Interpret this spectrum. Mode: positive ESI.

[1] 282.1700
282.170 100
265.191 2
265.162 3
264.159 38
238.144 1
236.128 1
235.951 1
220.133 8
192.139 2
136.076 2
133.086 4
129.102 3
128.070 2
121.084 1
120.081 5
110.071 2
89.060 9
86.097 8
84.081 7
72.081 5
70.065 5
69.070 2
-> Composition C15H24NO4+; not identified further. A better scan would help confirm this. Estimated probability 0.96. Eluted at 2.7 min.
Annotated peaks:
m/z 69.070 C5H9+
m/z 70.065 C4H8N+
m/z 72.081 C4H10N+
m/z 84.081 C5H10N+
m/z 86.097 C5H12N+
m/z 120.081 C8H10N+
m/z 128.070 C6H10NO2+
m/z 136.076 C8H10NO+
m/z 192.139 C12H18NO+ (C3H6O3 lost)
m/z 220.133 C13H18NO2+ (C2H6O2 lost)
m/z 264.159 C15H22NO3+ (H2O lost)
m/z 282.170 precursor

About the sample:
Sample origin: Homo sapiens
Acquired on: Q Exactive
Study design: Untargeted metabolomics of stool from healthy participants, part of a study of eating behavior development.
Material: stool
Clinical group: healthy
Method: C18 RP-UHPLC, Q Exactive, positive mode
Extract: ethanol-water (9:1)
Project: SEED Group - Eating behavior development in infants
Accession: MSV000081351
